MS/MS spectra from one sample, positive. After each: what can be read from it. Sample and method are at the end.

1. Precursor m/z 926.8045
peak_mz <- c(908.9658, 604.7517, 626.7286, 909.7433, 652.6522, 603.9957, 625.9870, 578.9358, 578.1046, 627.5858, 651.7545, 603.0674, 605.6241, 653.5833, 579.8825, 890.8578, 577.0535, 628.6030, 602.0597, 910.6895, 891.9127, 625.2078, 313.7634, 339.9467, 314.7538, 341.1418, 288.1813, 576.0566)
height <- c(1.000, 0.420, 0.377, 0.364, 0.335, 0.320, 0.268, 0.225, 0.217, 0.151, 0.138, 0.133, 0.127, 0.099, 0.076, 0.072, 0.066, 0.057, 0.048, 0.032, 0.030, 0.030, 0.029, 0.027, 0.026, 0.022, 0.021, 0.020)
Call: Ion formula probably C59H106NO6+. The selected precursor is its M+2 isotope peak. RT = 27.4 min

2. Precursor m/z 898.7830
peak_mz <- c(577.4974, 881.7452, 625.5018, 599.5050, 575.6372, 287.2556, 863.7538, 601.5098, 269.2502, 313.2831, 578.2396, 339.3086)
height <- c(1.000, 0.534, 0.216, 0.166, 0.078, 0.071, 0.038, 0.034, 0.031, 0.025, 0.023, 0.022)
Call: Ion formula probably C57H104NO6+. Some main peaks are unassigned, so the spectrum may be mixed. RT = 27.4 min

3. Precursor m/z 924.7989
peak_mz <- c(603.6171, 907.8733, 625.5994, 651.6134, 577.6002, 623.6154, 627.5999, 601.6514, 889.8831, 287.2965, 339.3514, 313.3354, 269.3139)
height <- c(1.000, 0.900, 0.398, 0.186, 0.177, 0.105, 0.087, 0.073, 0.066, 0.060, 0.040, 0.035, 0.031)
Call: Ion formula probably C59H106NO6+. RT = 27.5 min

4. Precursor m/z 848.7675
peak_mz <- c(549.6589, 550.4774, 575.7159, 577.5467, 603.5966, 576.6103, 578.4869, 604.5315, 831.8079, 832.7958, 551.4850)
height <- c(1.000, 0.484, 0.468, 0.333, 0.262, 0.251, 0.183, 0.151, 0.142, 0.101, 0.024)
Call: Ion formula probably C53H102NO6+. RT = 27.5 min

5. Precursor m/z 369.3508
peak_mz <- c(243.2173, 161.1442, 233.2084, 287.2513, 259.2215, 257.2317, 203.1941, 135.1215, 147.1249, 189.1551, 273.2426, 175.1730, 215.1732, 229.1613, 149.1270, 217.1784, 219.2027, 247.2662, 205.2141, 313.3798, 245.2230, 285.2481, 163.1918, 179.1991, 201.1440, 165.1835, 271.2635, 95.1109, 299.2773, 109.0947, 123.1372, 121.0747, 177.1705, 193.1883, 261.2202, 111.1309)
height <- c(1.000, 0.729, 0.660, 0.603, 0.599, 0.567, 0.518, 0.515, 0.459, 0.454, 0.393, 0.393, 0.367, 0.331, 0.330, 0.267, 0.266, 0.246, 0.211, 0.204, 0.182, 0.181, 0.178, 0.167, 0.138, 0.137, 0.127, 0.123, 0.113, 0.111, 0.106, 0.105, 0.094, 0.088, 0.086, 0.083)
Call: Composition C27H45+; not identified further. This scan alone may not settle the call. Some main peaks are unassigned, so the spectrum may be mixed. RT = 27.5 min

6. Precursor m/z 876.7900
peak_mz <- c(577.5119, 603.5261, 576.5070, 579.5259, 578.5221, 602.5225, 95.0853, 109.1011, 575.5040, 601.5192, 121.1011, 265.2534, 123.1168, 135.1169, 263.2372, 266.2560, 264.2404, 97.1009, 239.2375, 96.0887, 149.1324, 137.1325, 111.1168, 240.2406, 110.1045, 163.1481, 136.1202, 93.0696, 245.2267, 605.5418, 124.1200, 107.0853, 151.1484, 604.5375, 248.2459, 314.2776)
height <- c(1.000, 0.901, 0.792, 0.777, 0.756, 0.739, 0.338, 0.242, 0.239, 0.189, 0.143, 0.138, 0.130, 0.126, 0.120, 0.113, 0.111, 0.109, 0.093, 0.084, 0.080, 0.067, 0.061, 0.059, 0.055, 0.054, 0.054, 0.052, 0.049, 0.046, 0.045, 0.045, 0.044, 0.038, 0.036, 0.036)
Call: Ion formula probably C55H104NO6+. The selected precursor is its M+2 isotope peak. RT = 27.5 min

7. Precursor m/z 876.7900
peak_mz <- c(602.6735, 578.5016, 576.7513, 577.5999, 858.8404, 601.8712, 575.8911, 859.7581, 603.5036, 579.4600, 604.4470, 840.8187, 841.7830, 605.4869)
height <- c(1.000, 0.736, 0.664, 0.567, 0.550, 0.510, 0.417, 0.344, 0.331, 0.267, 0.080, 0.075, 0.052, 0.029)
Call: Ion formula probably C55H104NO6+. The selected precursor is its M+2 isotope peak. RT = 27.5 min

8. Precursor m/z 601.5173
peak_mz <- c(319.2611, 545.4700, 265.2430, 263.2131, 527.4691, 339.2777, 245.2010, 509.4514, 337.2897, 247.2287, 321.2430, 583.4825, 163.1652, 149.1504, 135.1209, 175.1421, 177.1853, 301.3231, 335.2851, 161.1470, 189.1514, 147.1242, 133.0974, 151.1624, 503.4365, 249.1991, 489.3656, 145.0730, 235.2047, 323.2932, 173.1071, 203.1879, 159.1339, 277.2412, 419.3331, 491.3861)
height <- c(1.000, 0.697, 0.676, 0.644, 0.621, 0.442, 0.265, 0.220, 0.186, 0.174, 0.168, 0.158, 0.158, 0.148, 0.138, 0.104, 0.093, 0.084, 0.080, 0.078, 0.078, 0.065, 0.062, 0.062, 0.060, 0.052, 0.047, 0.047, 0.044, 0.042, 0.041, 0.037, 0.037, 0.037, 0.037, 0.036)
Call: Ion formula probably C39H69O4+. This scan alone may not settle the call. RT = 27.6 min

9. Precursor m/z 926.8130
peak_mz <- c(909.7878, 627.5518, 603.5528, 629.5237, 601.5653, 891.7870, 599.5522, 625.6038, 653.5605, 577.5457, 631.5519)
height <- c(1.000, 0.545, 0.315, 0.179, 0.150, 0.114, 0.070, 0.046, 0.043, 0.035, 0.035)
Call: Neutral losses: NH3 to 909.7878. Composition C59H108NO6+; not identified further. This scan alone may not settle the call. RT = 27.7 min

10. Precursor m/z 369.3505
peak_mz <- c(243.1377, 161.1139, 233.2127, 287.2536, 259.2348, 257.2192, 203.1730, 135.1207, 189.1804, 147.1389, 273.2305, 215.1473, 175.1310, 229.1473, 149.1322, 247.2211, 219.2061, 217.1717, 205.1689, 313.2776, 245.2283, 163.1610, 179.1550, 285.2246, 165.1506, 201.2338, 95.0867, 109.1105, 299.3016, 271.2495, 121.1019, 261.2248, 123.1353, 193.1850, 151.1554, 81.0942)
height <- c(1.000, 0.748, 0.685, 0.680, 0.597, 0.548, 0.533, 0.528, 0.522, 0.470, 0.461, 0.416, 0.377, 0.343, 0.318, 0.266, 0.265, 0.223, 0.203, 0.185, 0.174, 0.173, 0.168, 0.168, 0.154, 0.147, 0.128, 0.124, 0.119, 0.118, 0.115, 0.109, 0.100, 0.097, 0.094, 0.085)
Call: Ion formula probably C27H45+. This scan alone may not settle the call. Some main peaks are unassigned, so the spectrum may be mixed. RT = 27.7 min

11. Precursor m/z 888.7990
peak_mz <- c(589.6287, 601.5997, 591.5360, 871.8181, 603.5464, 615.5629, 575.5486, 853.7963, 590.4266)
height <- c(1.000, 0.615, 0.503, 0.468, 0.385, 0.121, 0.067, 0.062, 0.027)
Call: Ion formula probably C56H106NO6+. This scan alone may not settle the call. RT = 27.8 min

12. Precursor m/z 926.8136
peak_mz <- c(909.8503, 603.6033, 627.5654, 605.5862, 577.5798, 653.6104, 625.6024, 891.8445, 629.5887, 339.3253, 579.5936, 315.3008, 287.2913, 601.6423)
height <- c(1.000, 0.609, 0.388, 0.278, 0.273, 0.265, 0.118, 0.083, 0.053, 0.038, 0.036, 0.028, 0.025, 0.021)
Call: Ion formula probably C59H108NO6+. This scan alone may not settle the call. RT = 27.9 min

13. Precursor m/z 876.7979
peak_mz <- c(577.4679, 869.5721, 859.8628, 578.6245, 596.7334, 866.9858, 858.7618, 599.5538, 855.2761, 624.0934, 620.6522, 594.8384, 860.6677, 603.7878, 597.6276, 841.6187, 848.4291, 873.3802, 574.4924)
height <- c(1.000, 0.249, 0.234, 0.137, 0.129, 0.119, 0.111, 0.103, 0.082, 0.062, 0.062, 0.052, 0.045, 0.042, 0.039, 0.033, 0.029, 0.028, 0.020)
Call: Composition C55H106NO6+; not identified further. Class: Glycerolipids. This scan alone may not settle the call. RT = 27.9 min

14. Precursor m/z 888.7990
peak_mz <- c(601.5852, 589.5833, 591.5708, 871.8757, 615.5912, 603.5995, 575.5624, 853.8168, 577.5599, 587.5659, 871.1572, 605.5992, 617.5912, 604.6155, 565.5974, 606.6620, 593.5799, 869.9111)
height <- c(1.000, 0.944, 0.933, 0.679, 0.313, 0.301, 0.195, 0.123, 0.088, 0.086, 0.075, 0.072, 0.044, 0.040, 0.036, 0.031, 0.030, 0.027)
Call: Ion formula probably C56H106NO6+. RT = 27.9 min

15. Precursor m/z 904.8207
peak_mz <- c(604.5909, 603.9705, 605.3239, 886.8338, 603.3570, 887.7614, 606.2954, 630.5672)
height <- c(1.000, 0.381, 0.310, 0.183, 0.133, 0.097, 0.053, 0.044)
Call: Ion formula probably C57H108NO6+. The selected precursor is its M+2 isotope peak. RT = 28.0 min

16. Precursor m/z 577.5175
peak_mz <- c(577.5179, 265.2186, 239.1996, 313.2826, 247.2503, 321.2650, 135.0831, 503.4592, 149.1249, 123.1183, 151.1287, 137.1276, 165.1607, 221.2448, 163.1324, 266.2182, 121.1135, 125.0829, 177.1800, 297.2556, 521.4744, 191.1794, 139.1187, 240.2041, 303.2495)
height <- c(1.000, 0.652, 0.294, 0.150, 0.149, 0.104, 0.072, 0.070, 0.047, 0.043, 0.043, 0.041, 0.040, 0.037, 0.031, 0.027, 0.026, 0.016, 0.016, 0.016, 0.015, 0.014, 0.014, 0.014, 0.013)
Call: Ion formula probably C37H69O4+. This scan alone may not settle the call. RT = 28.0 min

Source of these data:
Sample origin: Homo sapiens
Study design: Plasma lipidomics of two patient cohorts sampled before and one hour after an intervention: exercise treadmill testing or a planned myocardial infarction. Each patient serves as their own control.
This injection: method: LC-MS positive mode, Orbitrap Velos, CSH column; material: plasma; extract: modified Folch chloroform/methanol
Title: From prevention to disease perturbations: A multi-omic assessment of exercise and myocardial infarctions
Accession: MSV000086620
